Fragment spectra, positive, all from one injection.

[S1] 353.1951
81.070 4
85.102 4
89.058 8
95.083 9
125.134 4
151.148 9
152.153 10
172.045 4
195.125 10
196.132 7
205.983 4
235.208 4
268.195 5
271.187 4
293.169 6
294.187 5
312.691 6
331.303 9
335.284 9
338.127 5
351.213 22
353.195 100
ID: Small ions: 151.148 C11H19+, 85.102 C6H13+, 81.070 C6H9+. RT 355 s.

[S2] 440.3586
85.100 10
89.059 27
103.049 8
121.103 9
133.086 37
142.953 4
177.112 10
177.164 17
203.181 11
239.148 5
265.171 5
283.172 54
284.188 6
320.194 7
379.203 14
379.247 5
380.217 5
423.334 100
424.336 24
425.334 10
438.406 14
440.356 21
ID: Composition C22H50NO7+; not identified further. A better scan would help confirm this. RT 360 s.

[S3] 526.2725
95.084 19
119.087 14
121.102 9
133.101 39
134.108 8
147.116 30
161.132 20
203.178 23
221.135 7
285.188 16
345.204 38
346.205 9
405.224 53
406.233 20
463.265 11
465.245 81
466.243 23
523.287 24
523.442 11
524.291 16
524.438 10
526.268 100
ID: Small ions: 161.132 C12H17+, 147.116 C11H15+, 133.101 C10H13+. RT 357 s.

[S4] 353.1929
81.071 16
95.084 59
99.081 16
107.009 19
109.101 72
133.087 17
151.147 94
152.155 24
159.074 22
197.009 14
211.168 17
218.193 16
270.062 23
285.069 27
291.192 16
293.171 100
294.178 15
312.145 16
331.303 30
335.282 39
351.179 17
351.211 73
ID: Neutral losses: C2H4O2 to 293.171. Small ions: 151.147 C11H19+, 109.101 C8H13+, 81.071 C6H9+. RT 354 s.

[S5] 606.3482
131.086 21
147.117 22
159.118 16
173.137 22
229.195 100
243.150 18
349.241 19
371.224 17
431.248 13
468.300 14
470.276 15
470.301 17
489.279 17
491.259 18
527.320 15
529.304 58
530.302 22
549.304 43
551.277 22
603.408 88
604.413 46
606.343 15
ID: Best ion formula, uncertain: C29H52NO12+. A better scan would help confirm this. RT 363 s.

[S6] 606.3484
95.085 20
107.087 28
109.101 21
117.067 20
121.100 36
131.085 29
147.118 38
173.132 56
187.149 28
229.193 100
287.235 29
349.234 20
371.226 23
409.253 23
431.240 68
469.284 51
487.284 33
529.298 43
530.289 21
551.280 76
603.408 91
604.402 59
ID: Best ion formula, uncertain: C29H52NO12+. A better scan would help confirm this. RT 364 s.

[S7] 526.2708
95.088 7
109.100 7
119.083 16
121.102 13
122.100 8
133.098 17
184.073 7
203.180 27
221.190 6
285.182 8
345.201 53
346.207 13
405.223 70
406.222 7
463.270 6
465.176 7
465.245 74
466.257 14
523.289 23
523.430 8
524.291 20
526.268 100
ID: Small ions: 121.102 C9H13+. RT 357 s.

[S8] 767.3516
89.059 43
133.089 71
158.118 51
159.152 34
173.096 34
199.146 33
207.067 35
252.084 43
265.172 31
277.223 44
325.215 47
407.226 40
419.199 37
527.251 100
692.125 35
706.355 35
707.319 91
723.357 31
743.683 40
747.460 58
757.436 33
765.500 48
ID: Best ion formula, uncertain: C36H56NaO16+. A better scan would help confirm this. RT 355 s.

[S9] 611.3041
119.086 1 C9H11+
133.089 2
137.134 2
147.116 2 C11H15+
159.117 3 C12H15+
173.131 1
229.194 4 C17H25+
289.216 2 C19H29O2+
311.194 2
371.218 3 C21H32NaO4+
372.226 2 C21H33NaO4+•
431.238 9 C23H36NaO6+
432.245 2 C23H37NaO6+•
489.282 3
491.263 11
492.263 2
549.308 3
551.286 15 C29H43O10+ (loss of H5NaO2)
552.284 6
608.316 2
609.320 14
611.303 100 C29H48NaO12+ precursor
ID: C29H48NaO12+; most likely C29H48O12 as [M+Na]+. No structure assigned. A better scan would help confirm this. RT 364 s.

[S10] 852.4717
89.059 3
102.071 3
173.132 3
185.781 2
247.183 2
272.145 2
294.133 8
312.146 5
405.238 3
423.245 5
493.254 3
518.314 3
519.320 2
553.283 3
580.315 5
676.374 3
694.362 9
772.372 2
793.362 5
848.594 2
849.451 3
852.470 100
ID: Small ions: 173.132 C13H17+, 89.059 C4H9O2+. RT 356 s.

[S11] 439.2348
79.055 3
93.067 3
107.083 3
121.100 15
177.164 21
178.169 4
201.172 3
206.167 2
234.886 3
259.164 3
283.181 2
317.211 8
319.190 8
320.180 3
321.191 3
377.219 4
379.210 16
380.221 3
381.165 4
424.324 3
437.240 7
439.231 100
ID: Small ions: 121.100 C9H13+, 79.055 C6H7+. RT 364 s.

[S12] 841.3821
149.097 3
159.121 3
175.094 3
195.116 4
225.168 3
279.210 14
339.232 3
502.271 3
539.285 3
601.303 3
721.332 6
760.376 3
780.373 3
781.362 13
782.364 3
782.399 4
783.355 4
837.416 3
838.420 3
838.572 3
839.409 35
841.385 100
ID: Best ion formula, uncertain: C41H54N8NaO10+. A better scan would help confirm this. RT 365 s.

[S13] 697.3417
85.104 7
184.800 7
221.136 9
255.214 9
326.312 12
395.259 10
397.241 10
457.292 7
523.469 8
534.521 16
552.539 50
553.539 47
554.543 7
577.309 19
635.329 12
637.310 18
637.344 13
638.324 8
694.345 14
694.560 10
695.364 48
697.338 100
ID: Best ion formula, uncertain: C33H54NaO14+. A better scan would help confirm this. Much of the strong signal is not assigned to this ion. RT 364 s.

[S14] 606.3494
121.101 15 C9H13+
131.086 20 C10H11+
133.103 15
145.102 16 C11H13+
147.117 40 C11H15+
173.132 34 C13H17+
187.149 15 C14H19+
188.102 15
229.195 100 C17H25+
230.201 14 C17H26+•
289.215 22 C19H29O2+
349.241 14
363.290 14 C23H39O3+
409.261 18 C26H35NO3+•
469.280 52 C25H41O8+
529.300 60 C27H45O10+ (loss of C2H7NO2)
530.297 21 C26H44NO10+ (loss of C3H8O2)
547.304 14
551.286 33
561.375 14
603.414 75
604.409 40
ID: Best ion formula, uncertain: C29H52NO12+. A better scan would help confirm this. RT 364 s.

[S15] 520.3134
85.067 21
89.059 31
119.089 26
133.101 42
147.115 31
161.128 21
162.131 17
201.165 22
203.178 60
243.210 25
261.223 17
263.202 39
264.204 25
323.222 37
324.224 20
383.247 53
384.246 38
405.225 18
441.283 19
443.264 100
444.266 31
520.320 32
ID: Best ion formula, uncertain: C25H46NO10+. A better scan would help confirm this. RT 356 s.

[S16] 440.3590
85.099 7
89.059 34 C4H9O2+
95.084 7
133.086 49 C6H13O3+
141.164 10 C10H21+
177.112 9 C8H17O4+
177.164 5 C13H21+
203.176 9
239.145 8
253.104 6
283.142 7
283.175 46 C12H27O7+
284.173 11
298.151 6
319.182 7
387.100 9
423.331 100 C22H47O7+ (loss of NH3)
424.334 19
433.194 6
438.255 16
438.402 15
440.356 24 C22H50NO7+ precursor
ID: C22H50NO7+; most likely C22H46O7 as [M+NH4]+. No structure assigned. Class: Organooxygen compounds. A better scan would help confirm this. RT 359 s.
Chance of each structure for C22H46O7 [M+NH4]+: CCCCCCCCCCOCCOCCOCCOCCOCCOCCO 0.34; CCCCCCCCC(C)OCCOCCOCCOCCOCCOCCO (in silico) 0.04; CCCCCC(CCC)COCCOCCOCCOCCOCCOCCO 0.04; none of these 0.58

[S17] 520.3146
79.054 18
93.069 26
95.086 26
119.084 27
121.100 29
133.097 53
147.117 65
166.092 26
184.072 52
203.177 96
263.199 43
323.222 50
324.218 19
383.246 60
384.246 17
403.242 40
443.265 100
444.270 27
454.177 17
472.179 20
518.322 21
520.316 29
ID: Small ions: 147.117 C11H15+, 95.086 C7H11+, 93.069 C7H9+, 79.054 C6H7+. RT 357 s.

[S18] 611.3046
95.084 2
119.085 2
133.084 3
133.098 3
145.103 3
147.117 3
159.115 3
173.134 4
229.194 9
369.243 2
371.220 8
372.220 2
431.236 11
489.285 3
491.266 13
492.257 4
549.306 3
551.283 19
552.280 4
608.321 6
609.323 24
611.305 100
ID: Best ion formula, uncertain: C29H48NaO12+. A better scan would help confirm this. RT 363 s.

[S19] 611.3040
145.099 1
147.118 4
159.117 1 C12H15+
173.131 1 C13H17+
229.194 4 C17H25+
230.199 1
371.216 4
431.239 6 C23H36NaO6+
432.235 1
489.285 2 C28H41O7+
491.264 7 C27H39O8+
492.273 1
493.263 1
549.300 3 C28H46NaO9+ (loss of CH2O3)
550.311 1
551.283 16
552.287 4
608.304 2
608.358 1
609.321 14
609.374 1
611.304 100 C29H48NaO12+ precursor
ID: Best ion formula, uncertain: C29H48NaO12+. A better scan would help confirm this. RT 363 s.

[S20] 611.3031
131.085 3 C10H11+
147.119 3
173.132 4 C13H17+
175.102 3
187.151 5
229.195 8 C17H25+
277.164 3 C13H25O6+
311.200 4 C21H27O2+
371.216 12 C21H32NaO4+
429.260 6
431.242 13
432.247 5
489.280 6 C26H42NaO7+
491.258 11 C25H40NaO8+
492.267 6 C25H41NaO8+•
549.302 6 C28H46NaO9+ (loss of CH2O3)
551.282 21 C27H44NaO10+ (loss of C2H4O2)
552.288 12 C27H45NaO10+•
608.304 5
609.020 4
609.323 44
611.306 100 C29H48NaO12+ precursor
ID: Best ion formula, uncertain: C29H48NaO12+. A better scan would help confirm this. RT 362 s.

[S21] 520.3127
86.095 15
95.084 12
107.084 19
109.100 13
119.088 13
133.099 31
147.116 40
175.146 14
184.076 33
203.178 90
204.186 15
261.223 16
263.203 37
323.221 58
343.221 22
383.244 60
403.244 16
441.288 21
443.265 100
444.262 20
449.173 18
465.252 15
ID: Small ions: 147.116 C11H15+, 86.095 C5H12N+. RT 358 s.

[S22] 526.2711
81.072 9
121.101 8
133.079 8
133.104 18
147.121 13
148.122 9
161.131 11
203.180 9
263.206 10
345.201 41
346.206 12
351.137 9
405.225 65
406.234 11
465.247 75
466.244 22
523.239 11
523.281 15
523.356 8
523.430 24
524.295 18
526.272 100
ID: Small ions: 121.101 C9H13+. RT 356 s.

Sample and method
Sample origin: Homo sapiens
Instrument: maXis
Preparation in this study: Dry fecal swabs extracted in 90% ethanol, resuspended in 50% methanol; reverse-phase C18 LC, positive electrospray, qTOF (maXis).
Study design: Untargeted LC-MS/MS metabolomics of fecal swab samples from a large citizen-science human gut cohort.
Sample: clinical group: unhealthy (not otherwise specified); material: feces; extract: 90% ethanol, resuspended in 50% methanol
Data set: AmericanGut3K dataset
Keywords: Fecal
